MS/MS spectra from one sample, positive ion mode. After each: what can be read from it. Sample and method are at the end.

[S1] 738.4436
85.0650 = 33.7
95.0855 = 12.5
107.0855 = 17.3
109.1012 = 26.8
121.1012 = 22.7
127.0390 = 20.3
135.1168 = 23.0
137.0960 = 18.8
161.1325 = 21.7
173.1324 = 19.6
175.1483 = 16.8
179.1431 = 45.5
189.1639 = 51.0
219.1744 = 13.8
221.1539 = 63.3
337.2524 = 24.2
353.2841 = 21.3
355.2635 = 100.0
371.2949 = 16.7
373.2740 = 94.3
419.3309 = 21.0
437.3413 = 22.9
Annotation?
Ranked ion formulas (unconfirmed): C39H64NO12+, score 0.58. Under C39H64NO12+: fragments: 437.3413 C30H45O2+, 419.3309 C30H43O+, 373.2740 C24H37O3+, 371.2949 C25H39O2+, 355.2635 C24H35O2+, 353.2841 C25H37O+, 337.2524 C24H33O+, 221.1539 C14H21O2+, 219.1744 C15H23O+, 189.1639 C14H21+, 179.1431 C12H19O+, 175.1483 C13H19+, 173.1324 C13H17+, 161.1325 C12H17+, 137.0960 C9H13O+, 135.1168 C10H15+, 127.0390 C6H7O3+, 121.1012 C9H13+, 109.1012 C8H13+, 107.0855 C8H11+, 95.0855 C7H11+, 85.0650 C5H9O+. Eluted at 251 s.

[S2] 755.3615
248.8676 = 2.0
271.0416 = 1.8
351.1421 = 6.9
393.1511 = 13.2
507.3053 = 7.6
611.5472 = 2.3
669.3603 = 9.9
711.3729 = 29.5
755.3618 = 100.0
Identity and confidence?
C39H56NaO13+; most likely C39H56O13 as [M+Na]+. No structure assigned. Confidence 0.80. Eluted at 257 s.
Chance of each structure for C39H56O13 [M+Na]+: CC(C)=CC1CC(C)(O)C2C(CC3(C)C4CC=C5C(CC(OC6OC(COC(=O)CC(=O)O)C(O)C(O)C6O)C(=O)C5(C)C)C4(C)C(=O)CC23C)O1 (in silico): 0.12; other: 0.88
Fragment ions: 271.0416: C9H12NaO8+; 351.1421: C16H24NaO7+; 393.1511: C18H26NaO8+; 669.3603: C36H54NaO10+ (C3H2O3 lost); 711.3729: C38H56NaO11+ (CO2 lost); 755.3618: C39H56NaO13+ (precursor)

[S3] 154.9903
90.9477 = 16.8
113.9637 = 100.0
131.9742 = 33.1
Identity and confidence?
Likely inorganic or metal-containing ion. Confidence 0.80. Eluted at 292 s.

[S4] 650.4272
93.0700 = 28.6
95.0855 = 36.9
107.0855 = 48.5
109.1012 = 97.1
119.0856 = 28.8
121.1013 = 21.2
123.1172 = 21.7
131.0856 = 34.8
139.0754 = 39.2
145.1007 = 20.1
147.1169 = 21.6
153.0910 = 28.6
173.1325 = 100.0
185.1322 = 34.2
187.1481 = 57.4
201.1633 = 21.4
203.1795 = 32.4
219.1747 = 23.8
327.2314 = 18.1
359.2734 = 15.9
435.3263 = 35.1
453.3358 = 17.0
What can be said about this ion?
C36H60NO9+; most likely C36H56O9 as [M+NH4]+. No structure assigned. Class: Prenol lipids. Confidence 0.85. Eluted at 271 s.
Fragment ions: 93.0700: C7H9+; 95.0855: C7H11+; 107.0855: C8H11+; 109.1012: C8H13+; 119.0856: C9H11+; 121.1013: C9H13+; 123.1172: C9H15+; 131.0856: C10H11+; 139.0754: C8H11O2+; 145.1007: C11H13+; 147.1169: C11H15+; 153.0910: C9H13O2+; 173.1325: C13H17+; 185.1322: C14H17+; 187.1481: C14H19+; 201.1633: C15H21+; 203.1795: C15H23+; 219.1747: C15H23O+; 327.2314: C22H31O2+; 453.3358: C30H45O3+

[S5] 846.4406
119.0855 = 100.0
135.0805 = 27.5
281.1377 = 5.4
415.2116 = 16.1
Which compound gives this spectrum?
Fragments with one fitting formula: 135.0805 C9H11O+, 119.0855 C9H11+. Eluted at 290 s.

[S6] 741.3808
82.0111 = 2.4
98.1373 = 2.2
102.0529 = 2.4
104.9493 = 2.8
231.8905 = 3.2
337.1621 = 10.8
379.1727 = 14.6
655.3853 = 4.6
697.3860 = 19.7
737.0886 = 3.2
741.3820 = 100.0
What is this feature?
Ion formula C39H58NaO12+; adduct and structure open. Another ion of the same compound would help confirm this. Eluted at 255 s.

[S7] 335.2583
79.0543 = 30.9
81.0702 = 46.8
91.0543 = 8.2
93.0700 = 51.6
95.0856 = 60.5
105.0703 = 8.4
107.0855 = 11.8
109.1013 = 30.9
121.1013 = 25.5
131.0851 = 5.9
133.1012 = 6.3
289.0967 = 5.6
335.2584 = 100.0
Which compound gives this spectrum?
Tentatively the lipid MG 18:3 (C21H36O4, [M+H-H2O]+). Confidence 0.66. Eluted at 275 s.
Fragment ions: 79.0543: C6H7+; 81.0702: C6H9+; 91.0543: C7H7+; 93.0700: C7H9+; 95.0856: C7H11+; 105.0703: C8H9+; 107.0855: C8H11+; 109.1013: C8H13+; 121.1013: C9H13+; 131.0851: C10H11+; 133.1012: C10H13+; 335.2584: C21H35O3+ (precursor)

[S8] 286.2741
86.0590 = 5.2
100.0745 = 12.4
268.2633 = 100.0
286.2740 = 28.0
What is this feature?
C17H36NO2+; most likely C17H35NO2 as [M+H]+. No structure assigned. Confidence 0.89. Eluted at 292 s.
Fragment ions: 268.2633: C17H34NO+ (H2O lost); 286.2740: C17H36NO2+ (precursor)

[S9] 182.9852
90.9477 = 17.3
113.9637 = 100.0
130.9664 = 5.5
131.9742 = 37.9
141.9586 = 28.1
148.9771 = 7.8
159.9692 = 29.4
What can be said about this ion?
Likely inorganic or metal-containing ion. Confidence 0.80. Eluted at 291 s.

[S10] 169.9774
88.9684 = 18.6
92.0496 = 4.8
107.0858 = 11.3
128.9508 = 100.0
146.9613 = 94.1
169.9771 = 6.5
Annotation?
Likely inorganic or metal-containing ion. Confidence 0.80. Eluted at 293 s.

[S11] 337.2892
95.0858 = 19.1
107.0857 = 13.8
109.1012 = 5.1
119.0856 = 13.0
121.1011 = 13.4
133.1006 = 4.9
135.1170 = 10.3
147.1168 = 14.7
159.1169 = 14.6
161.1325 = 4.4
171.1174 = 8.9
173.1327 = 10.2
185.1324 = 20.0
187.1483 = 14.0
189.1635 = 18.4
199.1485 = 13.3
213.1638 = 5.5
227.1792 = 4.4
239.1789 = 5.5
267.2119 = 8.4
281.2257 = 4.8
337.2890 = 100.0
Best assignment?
Best ion formula, uncertain: C25H37+. Confidence 0.53. Eluted at 250 s.
Fragment ions: 95.0858: C7H11+; 107.0857: C8H11+; 109.1012: C8H13+; 119.0856: C9H11+; 121.1011: C9H13+; 133.1006: C10H13+; 135.1170: C10H15+; 147.1168: C11H15+; 159.1169: C12H15+; 161.1325: C12H17+; 171.1174: C13H15+; 173.1327: C13H17+; 185.1324: C14H17+; 187.1483: C14H19+; 189.1635: C14H21+; 199.1485: C15H19+; 213.1638: C16H21+; 227.1792: C17H23+; 239.1789: C18H23+ (C7H14 lost); 267.2119: C20H27+ (C5H10 lost); 281.2257: C21H29+ (C4H8 lost); 337.2890: C25H37+ (precursor)

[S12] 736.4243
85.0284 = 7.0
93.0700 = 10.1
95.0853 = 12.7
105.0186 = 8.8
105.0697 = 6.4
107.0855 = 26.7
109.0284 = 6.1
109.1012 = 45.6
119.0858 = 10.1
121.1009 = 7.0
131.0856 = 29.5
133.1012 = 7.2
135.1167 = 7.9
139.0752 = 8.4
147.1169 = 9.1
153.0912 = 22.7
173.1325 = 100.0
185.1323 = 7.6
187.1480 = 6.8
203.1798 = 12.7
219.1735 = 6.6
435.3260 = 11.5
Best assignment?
Best ion formula, uncertain: C39H62NO12+. A better scan would help confirm this. Confidence 0.58. Eluted at 277 s.
Fragment ions: 85.0284: C4H5O2+; 93.0700: C7H9+; 95.0853: C7H11+; 105.0186: C3H5O4+; 105.0697: C8H9+; 107.0855: C8H11+; 109.0284: C6H5O2+; 109.1012: C8H13+; 119.0858: C9H11+; 121.1009: C9H13+; 131.0856: C10H11+; 133.1012: C10H13+; 135.1167: C10H15+; 139.0752: C8H11O2+; 147.1169: C11H15+; 153.0912: C9H13O2+; 173.1325: C13H17+; 185.1323: C14H17+; 187.1480: C14H19+; 203.1798: C15H23+; 219.1735: C15H23O+; 435.3260: C30H43O2+

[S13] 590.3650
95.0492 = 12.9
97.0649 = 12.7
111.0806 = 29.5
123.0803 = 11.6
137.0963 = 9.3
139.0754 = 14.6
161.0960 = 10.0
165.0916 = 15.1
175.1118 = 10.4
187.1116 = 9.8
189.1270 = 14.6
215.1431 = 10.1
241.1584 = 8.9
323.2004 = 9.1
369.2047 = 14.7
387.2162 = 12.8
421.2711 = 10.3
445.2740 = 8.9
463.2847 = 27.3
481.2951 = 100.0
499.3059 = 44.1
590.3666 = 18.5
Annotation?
Tentatively CCC(=O)OC(C)(C)C=CC(=O)C(C)(O)C1C(O)CC2(C)C3CC=C4C(CC(O)C(=O)C4(C)C)C3(C)C(=O)CC12C (C33H48O8, [M+NH4]+). Class: Steroids and steroid derivatives. Confidence 0.62. Eluted at 266 s.
Chance of each structure for C33H48O8 [M+NH4]+: CCC(=O)OC(C)(C)C=CC(=O)C(C)(O)C1C(O)CC2(C)C3CC=C4C(CC(O)C(=O)C4(C)C)C3(C)C(=O)CC12C: 0.62; other: 0.38
Fragment ions: 95.0492: C6H7O+; 97.0649: C6H9O+; 111.0806: C7H11O+; 123.0803: C8H11O+; 137.0963: C9H13O+; 139.0754: C8H11O2+; 161.0960: C11H13O+; 165.0916: C10H13O2+; 175.1118: C12H15O+; 187.1116: C13H15O+; 189.1270: C13H17O+; 215.1431: C15H19O+; 241.1584: C17H21O+; 323.2004: C22H27O2+; 369.2047: C23H29O4+; 387.2162: C23H31O5+; 445.2740: C30H37O3+; 463.2847: C30H39O4+; 481.2951: C30H41O5+; 499.3059: C30H43O6+ (C3H9NO2 lost); 590.3666: C33H52NO8+ (precursor)

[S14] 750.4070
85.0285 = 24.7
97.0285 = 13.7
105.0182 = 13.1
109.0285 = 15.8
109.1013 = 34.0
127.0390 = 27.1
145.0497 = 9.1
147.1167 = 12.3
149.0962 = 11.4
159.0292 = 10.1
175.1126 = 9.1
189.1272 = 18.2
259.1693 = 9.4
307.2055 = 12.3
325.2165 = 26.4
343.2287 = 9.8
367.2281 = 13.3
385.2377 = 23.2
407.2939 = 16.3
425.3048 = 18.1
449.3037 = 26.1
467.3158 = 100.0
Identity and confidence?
C39H60NO13+; most likely C39H56O13 as [M+NH4]+. No structure assigned. Confidence 0.80. Eluted at 254 s.
Chance of each structure for C39H56O13 [M+NH4]+: CC(C)=CC1CC(C)(O)C2C(CC3(C)C4CC=C5C(CC(OC6OC(COC(=O)CC(=O)O)C(O)C(O)C6O)C(=O)C5(C)C)C4(C)C(=O)CC23C)O1 (in silico): 0.17; other: 0.83
Fragment ions: 85.0285: C4H5O2+; 97.0285: C5H5O2+; 105.0182: C3H5O4+; 109.0285: C6H5O2+; 109.1013: C8H13+; 127.0390: C6H7O3+; 145.0497: C6H9O4+; 147.1167: C11H15+; 149.0962: C10H13O+; 159.0292: C6H7O5+; 175.1126: C12H15O+; 189.1272: C13H17O+; 259.1693: C17H23O2+; 307.2055: C22H27O+; 325.2165: C22H29O2+; 367.2281: C24H31O3+; 385.2377: C24H33O4+; 407.2939: C28H39O2+; 425.3048: C28H41O3+; 449.3037: C30H41O3+; 467.3158: C30H43O4+

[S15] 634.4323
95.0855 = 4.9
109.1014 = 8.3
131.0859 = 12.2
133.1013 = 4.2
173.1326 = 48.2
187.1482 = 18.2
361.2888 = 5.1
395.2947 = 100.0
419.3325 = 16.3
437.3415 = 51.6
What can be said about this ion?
C36H60NO8+; most likely C36H56O8 as [M+NH4]+. No structure assigned. Confidence 0.72. Eluted at 303 s.
Fragment ions: 95.0855: C7H11+; 109.1014: C8H13+; 131.0859: C10H11+; 133.1013: C10H13+; 173.1326: C13H17+; 187.1482: C14H19+; 395.2947: C27H39O2+; 437.3415: C30H45O2+

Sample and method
Sample origin: Cucumis melo and Bacillus subtilis
Mass spectrometer: Q Exactive
Preparation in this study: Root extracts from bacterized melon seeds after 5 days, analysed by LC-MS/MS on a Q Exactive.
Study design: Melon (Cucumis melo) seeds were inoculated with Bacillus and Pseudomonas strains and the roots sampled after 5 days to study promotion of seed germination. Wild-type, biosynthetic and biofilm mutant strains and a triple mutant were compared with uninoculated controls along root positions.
Material: seed root
Setting: root position: inicio
Time: 5 days
Strain: FZB42
Study: Bacterized roots 3
